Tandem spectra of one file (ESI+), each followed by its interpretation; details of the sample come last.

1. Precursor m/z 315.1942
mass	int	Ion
55.0543	1.00	C4H7+
69.0336	0.61	C4H5O+
81.0704	0.64	C6H9+
91.0551	0.83	C7H7+
93.0700	0.69	C7H9+
105.0701	0.60	C8H9+
121.1011	0.62	C9H13+ loss of C11H14O3
133.1008	0.64	C10H13+ loss of C10H14O3
157.1005	0.69	C12H13+ loss of C8H14O3
173.0966	0.62	C12H13O+ loss of C8H14O2
What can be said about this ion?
C20H27O3+; most likely C20H26O3 as [M+H]+. No structure assigned. (p = 0.84). Eluted at 503 s.
Chance of each structure for C20H26O3 [M+H]+: 4-Oxoretinoic acid, CC(C=CC1=C(C)C(=O)CCC1(C)C)=CC=CC(C)=CC(=O)O (0.16); other (0.84)

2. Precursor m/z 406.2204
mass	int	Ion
83.0493	0.19	C5H7O+
227.1066	0.13	C15H15O2+ loss of C7H17NO4
237.1280	1.00
255.1387	0.71	C17H19O2+ loss of C5H13NO4
257.1182	0.21	C16H17O3+ loss of C6H15NO3
269.1535	0.16	C18H21O2+ loss of C4H11NO4
293.1539	0.68	C20H21O2+ loss of C2H11NO4
296.1417	0.13	C19H20O3+•
311.1646	0.26	C20H23O3+ loss of C2H9NO3
329.1755	0.64	C20H25O4+ loss of C2H7NO2
Identity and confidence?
C22H32NO6+; most likely C22H28O6 as [M+NH4]+. No structure assigned. (p = 0.96). Eluted at 503 s.

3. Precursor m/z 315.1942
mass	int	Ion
55.0543	0.61	C4H7+
67.0541	0.66	C5H7+
69.0341	0.62	C4H5O+
79.0539	0.64	C6H7+
81.0702	1.00	C6H9+
91.0540	0.60	C7H7+
93.0704	0.94	C7H9+
143.0852	0.76	C11H11+ loss of C9H16O3
145.1009	0.76	C11H13+ loss of C9H14O3
173.0979	0.68
Which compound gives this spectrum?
C20H27O3+; most likely C20H26O3 as [M+H]+. No structure assigned. (p = 0.84). Eluted at 504 s.
Chance of each structure for C20H26O3 [M+H]+: 4-Oxoretinoic acid, CC(C=CC1=C(C)C(=O)CCC1(C)C)=CC=CC(C)=CC(=O)O (0.12); other (0.88)

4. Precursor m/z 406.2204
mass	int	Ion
83.0492	0.16	C5H7O+
227.1060	0.14	C15H15O2+ loss of C7H17NO4
237.1276	1.00
251.1069	0.14
255.1380	0.80	C17H19O2+ loss of C5H13NO4
269.1539	0.13	C18H21O2+ loss of C4H11NO4
293.1539	0.90	C20H21O2+ loss of C2H11NO4
296.1406	0.16	C19H20O3+•
311.1637	0.18	C20H23O3+ loss of C2H9NO3
329.1751	0.67	C20H25O4+ loss of C2H7NO2
Annotation?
C22H32NO6+; most likely C22H28O6 as [M+NH4]+. No structure assigned. (p = 0.95). Eluted at 504 s.

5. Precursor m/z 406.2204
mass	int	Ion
83.0495	0.15	C5H7O+
209.1316	0.16	C16H17+ loss of C6H15NO6
227.1429	0.18	C16H19O+ loss of C6H13NO5
237.1279	1.00
255.1389	0.67	C17H19O2+ loss of C5H13NO4
257.1179	0.18	C16H17O3+ loss of C6H15NO3
293.1546	0.86	C20H21O2+ loss of C2H11NO4
296.1410	0.16	C19H20O3+•
311.1632	0.20	C20H23O3+ loss of C2H9NO3
329.1758	0.83	C20H25O4+ loss of C2H7NO2
Identity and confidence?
C22H32NO6+; most likely C22H28O6 as [M+NH4]+. No structure assigned. (p = 0.94). Eluted at 506 s.

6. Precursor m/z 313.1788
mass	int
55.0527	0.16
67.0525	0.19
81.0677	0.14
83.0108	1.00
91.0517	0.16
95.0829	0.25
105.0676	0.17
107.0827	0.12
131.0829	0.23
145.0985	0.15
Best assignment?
Ion formula C20H25O3+; adduct and structure open. A better scan would help confirm this. Much of the strong signal is not assigned to this ion. Eluted at 515 s.

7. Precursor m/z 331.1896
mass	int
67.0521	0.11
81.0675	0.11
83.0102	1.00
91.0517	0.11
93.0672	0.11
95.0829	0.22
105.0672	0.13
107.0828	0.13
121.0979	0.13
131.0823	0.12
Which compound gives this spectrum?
Ion formula C20H27O4+; adduct and structure open. A better scan would help confirm this. Much of the strong signal is not assigned to this ion. Eluted at 518 s.

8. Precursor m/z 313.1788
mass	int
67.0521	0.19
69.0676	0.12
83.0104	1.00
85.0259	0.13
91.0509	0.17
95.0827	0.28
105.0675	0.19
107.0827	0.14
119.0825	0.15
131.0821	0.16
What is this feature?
Ion formula C20H25O3+; adduct and structure open. A better scan would help confirm this. Much of the strong signal is not assigned to this ion. Eluted at 518 s.

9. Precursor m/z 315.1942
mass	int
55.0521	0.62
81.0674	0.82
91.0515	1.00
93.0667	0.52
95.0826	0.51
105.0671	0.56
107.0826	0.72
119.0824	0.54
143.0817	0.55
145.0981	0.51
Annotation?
Ion formula C20H27O3+; adduct and structure open. Much of the strong signal is not assigned to this ion. Eluted at 518 s.

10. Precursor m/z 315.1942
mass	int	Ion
69.0703	0.60	C5H9+
79.0549	0.59	C6H7+
81.0704	1.00	C6H9+
91.0548	0.70	C7H7+
93.0700	0.62	C7H9+
95.0854	0.73	C7H11+
105.0695	0.74	C8H9+
107.0859	0.92	C8H11+
119.0855	0.72	C9H11+ loss of C11H16O3
133.1007	0.60	C10H13+ loss of C10H14O3
Identity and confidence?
C20H27O3+; most likely C20H26O3 as [M+H]+. No structure assigned. (p = 0.71). Eluted at 519 s.

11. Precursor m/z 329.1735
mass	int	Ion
67.0539	0.29	C5H7+
69.0330	0.41	C4H5O+
91.0554	0.40
105.0702	0.70	C8H9+
107.0855	0.32	C8H11+
129.0701	0.31	C10H9+
147.0791	0.30
149.0957	0.36	C10H13O+ loss of C10H12O3
175.0760	1.00	C11H11O2+ loss of C9H14O2
201.1270	0.42	C14H17O+ loss of C6H8O3
Which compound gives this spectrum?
C20H25O4+; most likely C20H24O4 as [M+H]+. No structure assigned. (p = 0.87). Eluted at 522 s.

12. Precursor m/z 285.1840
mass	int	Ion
55.0543	0.47	C4H7+
81.0707	0.28	C6H9+
83.0138	1.00	C4H3O2+
85.0291	0.46	C4H5O2+
131.0845	0.40
143.0841	0.32
145.1005	0.43	C11H13+ loss of C8H12O2
154.0787	0.29	C12H10+•
159.0796	0.31	C11H11O+ loss of C8H14O
243.1387	0.51	C16H19O2+ loss of C3H6
Best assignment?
Ion formula probably C19H25O2+. (p = 0.83). Eluted at 524 s.

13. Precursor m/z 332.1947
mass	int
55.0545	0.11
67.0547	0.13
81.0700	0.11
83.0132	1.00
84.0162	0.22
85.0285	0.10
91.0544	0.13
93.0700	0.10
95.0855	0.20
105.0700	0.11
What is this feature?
Low-mass fragments fit 105.0700 C8H9+, 95.0855 C7H11+, 93.0700 C7H9+, 91.0544 C7H7+, 85.0285 C4H5O2+, 83.0132 C4H3O2+, 81.0700 C6H9+, 67.0547 C5H7+, 55.0545 C4H7+. Eluted at 528 s.

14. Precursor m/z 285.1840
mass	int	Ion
67.0543	0.42	C5H7+
83.0126	0.88	C4H3O2+
85.0280	0.50	C4H5O2+
95.0857	0.42	C7H11+ loss of C12H14O2
119.0856	0.58	C9H11+ loss of C10H14O2
131.0861	1.00	C10H11+ loss of C9H14O2
145.1026	0.63
155.0869	0.41
173.1322	0.38	C13H17+ loss of C6H8O2
187.0748	0.39	C12H11O2+ loss of C7H14
Best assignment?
Ion formula probably C19H25O2+. (p = 0.81). Eluted at 529 s.

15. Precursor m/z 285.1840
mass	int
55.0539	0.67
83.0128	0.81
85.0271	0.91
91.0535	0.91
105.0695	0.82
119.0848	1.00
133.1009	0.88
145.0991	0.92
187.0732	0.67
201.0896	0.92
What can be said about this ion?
Ion formula C19H25O2+; adduct and structure open. Eluted at 530 s.

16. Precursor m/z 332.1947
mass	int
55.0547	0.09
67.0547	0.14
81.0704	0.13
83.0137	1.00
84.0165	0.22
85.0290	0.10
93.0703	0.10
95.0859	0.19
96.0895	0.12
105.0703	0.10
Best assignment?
Low-mass fragments fit 105.0703 C8H9+, 95.0859 C7H11+, 93.0703 C7H9+, 85.0290 C4H5O2+, 81.0704 C6H9+, 67.0547 C5H7+, 55.0547 C4H7+. Eluted at 530 s.

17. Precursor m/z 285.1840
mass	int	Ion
69.0708	0.81	C5H9+
83.0133	1.00	C4H3O2+
85.0292	0.59	C4H5O2+
95.0857	0.85	C7H11+ loss of C12H14O2
105.0706	0.90	C8H9+ loss of C11H16O2
119.0854	0.66	C9H11+ loss of C10H14O2
133.1025	0.53
145.1020	0.61	C11H13+ loss of C8H12O2
173.0969	0.53	C12H13O+ loss of C7H12O
243.1380	0.50	C16H19O2+ loss of C3H6
Annotation?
Ion formula C19H25O2+; adduct and structure open. A better scan would help confirm this. (p = 0.97). Eluted at 531 s.

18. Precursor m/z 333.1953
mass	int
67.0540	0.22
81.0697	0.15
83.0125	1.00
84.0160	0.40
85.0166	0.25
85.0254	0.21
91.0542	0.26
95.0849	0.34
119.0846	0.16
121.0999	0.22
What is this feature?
Low-mass fragments fit 95.0849 C7H11+, 91.0542 C7H7+, 83.0125 C4H3O2+, 81.0697 C6H9+, 67.0540 C5H7+. Commonly read as 91.0542 (benzyl or tropylium), though other structures fit. Eluted at 532 s.

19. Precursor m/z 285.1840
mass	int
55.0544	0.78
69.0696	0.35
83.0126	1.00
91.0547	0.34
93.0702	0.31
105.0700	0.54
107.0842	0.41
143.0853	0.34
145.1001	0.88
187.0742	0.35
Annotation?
Ion formula C19H25O2+; adduct and structure open. Eluted at 532 s.

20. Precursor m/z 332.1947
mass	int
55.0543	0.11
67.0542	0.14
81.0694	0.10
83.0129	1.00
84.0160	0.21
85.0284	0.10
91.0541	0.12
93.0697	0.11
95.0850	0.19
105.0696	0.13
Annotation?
Low-mass fragments fit 105.0696 C8H9+, 95.0850 C7H11+, 93.0697 C7H9+, 91.0541 C7H7+, 85.0284 C4H5O2+, 83.0129 C4H3O2+, 81.0694 C6H9+, 67.0542 C5H7+, 55.0543 C4H7+. Eluted at 532 s.

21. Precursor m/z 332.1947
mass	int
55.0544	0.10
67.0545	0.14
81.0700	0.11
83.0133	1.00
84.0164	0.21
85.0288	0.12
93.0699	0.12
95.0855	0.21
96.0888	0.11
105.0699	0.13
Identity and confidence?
Low-mass fragments fit 105.0699 C8H9+, 95.0855 C7H11+, 93.0699 C7H9+, 85.0288 C4H5O2+, 83.0133 C4H3O2+, 81.0700 C6H9+, 67.0545 C5H7+, 55.0544 C4H7+. Eluted at 533 s.

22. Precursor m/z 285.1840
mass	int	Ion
55.0544	0.91	C4H7+
79.0543	0.74	C6H7+
81.0703	0.84	C6H9+
83.0130	0.76	C4H3O2+
85.0291	0.75	C4H5O2+
105.0698	0.59	C8H9+ loss of C11H16O2
131.0854	1.00	C10H11+ loss of C9H14O2
145.1006	0.55	C11H13+ loss of C8H12O2
151.0754	0.63	C9H11O2+ loss of C10H14
243.1366	0.93
What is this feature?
Ion formula probably C19H25O2+. (p = 0.81). Eluted at 534 s.

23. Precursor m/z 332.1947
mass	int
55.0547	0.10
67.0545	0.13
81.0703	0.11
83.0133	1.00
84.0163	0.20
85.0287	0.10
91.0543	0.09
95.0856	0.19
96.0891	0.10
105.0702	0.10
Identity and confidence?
Low-mass fragments fit 105.0702 C8H9+, 95.0856 C7H11+, 91.0543 C7H7+, 85.0287 C4H5O2+, 83.0133 C4H3O2+, 81.0703 C6H9+, 67.0545 C5H7+, 55.0547 C4H7+. Eluted at 534 s.

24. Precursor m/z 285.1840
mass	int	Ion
79.0537	0.25	C6H7+
83.0129	1.00	C4H3O2+
85.0289	0.29	C4H5O2+
91.0550	0.28	C7H7+ loss of C12H18O2
95.0854	0.39	C7H11+ loss of C12H14O2
131.0848	0.44	C10H11+ loss of C9H14O2
145.0638	0.27
145.1016	0.35	C11H13+ loss of C8H12O2
169.1019	0.41	C13H13+ loss of C6H12O2
173.0969	0.32	C12H13O+ loss of C7H12O
Which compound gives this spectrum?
Ion formula probably C19H25O2+. (p = 0.90). Eluted at 536 s.

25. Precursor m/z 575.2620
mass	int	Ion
269.1165	0.15	C17H17O3+
270.1245	0.08
271.1312	0.09
511.2470	0.34	C33H35O5+ loss of CH2O2 + H2O
529.2575	0.07	C33H37O6+ loss of CH2O2
539.2418	0.91	C34H35O6+ loss of 2 H2O
540.2461	0.06
557.2524	1.00	C34H37O7+ loss of H2O
558.2541	0.09
575.2621	0.71	C34H39O8+ (precursor)
Best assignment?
C34H39O8+; most likely C34H38O8 as [M+H]+. No structure assigned. (p = 0.81). Eluted at 542 s.

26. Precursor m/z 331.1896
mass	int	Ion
81.0701	0.12	C6H9+
83.0133	1.00	C4H3O2+
85.0290	0.12	C4H5O2+
93.0703	0.12	C7H9+
95.0858	0.23	C7H11+
105.0704	0.12	C8H9+
107.0862	0.14	C8H11+
119.0864	0.13	C9H11+
121.1008	0.12	C9H13+
131.0857	0.16	C10H11+
Annotation?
C20H27O4+; most likely C20H26O4 as [M+H]+. No structure assigned. (p = 0.77). Eluted at 545 s.

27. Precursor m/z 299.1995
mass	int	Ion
69.0702	0.75	C5H9+
91.0542	0.88	C7H7+
105.0696	0.64	C8H9+ loss of C12H18O2
107.0855	1.00	C8H11+ loss of C12H16O2
119.0855	0.85	C9H11+ loss of C11H16O2
145.1008	0.68	C11H13+ loss of C9H14O2
155.0854	0.70	C12H11+ loss of C8H16O2
161.0955	0.95	C11H13O+ loss of C9H14O
169.1001	0.69
183.1162	0.85	C14H15+ loss of C6H12O2
What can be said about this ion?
Ion formula C20H27O2+; adduct and structure open. A better scan would help confirm this. (p = 0.97). Eluted at 551 s.

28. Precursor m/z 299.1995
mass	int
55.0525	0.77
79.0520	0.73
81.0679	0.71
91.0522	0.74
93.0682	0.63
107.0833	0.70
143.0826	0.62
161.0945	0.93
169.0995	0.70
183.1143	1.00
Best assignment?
Ion formula C20H27O2+; adduct and structure open. A better scan would help confirm this. Much of the strong signal is not assigned to this ion. Eluted at 558 s.

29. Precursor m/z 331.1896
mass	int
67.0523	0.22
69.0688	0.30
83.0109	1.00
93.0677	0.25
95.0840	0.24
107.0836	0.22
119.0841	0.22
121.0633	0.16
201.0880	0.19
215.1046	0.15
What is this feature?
Ion formula probably C20H27O4+. Another ion of the same compound would help confirm this. Much of the strong signal is not assigned to this ion. Eluted at 558 s.

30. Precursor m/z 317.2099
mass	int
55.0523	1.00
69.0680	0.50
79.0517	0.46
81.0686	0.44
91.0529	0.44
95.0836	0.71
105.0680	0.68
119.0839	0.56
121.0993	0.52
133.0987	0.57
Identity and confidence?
Ion formula C20H29O3+; adduct and structure open. Much of the strong signal is not assigned to this ion. Eluted at 561 s.

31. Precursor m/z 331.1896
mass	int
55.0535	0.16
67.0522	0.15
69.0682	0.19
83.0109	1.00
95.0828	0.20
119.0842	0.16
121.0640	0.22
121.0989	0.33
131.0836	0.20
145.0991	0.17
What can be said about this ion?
Ion formula probably C20H27O4+. Another ion of the same compound would help confirm this. Much of the strong signal is not assigned to this ion. Eluted at 561 s.

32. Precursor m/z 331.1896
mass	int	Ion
81.0701	0.11	C6H9+
83.0126	1.00	C4H3O2+
85.0283	0.10	C4H5O2+
91.0538	0.13	C7H7+
95.0853	0.22	C7H11+
105.0700	0.15	C8H9+
107.0850	0.16	C8H11+
119.0846	0.14	C9H11+
121.0998	0.10
123.0804	0.10	C8H11O+
Annotation?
C20H27O4+; most likely C20H26O4 as [M+H]+. No structure assigned. (p = 0.74). Eluted at 563 s.

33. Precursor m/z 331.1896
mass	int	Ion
83.0129	1.00	C4H3O2+
93.0693	0.25	C7H9+
95.0856	0.45	C7H11+
105.0695	0.30	C8H9+
107.0852	0.24	C8H11+
119.0855	0.19	C9H11+
121.1004	0.28	C9H13+
131.0854	0.21	C10H11+
133.1022	0.19
173.0946	0.19
Identity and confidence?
C20H27O4+; most likely C20H26O4 as [M+H]+. No structure assigned. (p = 0.74). Eluted at 564 s.

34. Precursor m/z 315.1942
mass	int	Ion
79.0544	0.58	C6H7+
91.0535	0.54	C7H7+
93.0701	0.53	C7H9+
105.0702	1.00	C8H9+
119.0869	0.58
121.0649	0.33	C8H9O+ loss of C12H18O2
121.1012	0.41	C9H13+ loss of C11H14O3
133.0999	0.45
147.0800	0.40	C10H11O+ loss of C10H16O2
161.0959	0.43	C11H13O+ loss of C9H14O2
Annotation?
C20H27O3+; most likely C20H26O3 as [M+H]+. No structure assigned. (p = 0.71). Eluted at 564 s.

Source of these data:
Species: Sandwithia guyanensis
Instrument: 6520 Quadrupole Time-of-Flight LC/MS
Preparation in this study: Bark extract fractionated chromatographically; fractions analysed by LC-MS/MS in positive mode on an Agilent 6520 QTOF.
Study design: Untargeted LC-MS/MS profiling of a Sandwithia guyanensis bark extract and its chromatographic fractions. The runs are fractions of one extract, so no group comparison is designed.
Material: bark
Fraction: F9
Project: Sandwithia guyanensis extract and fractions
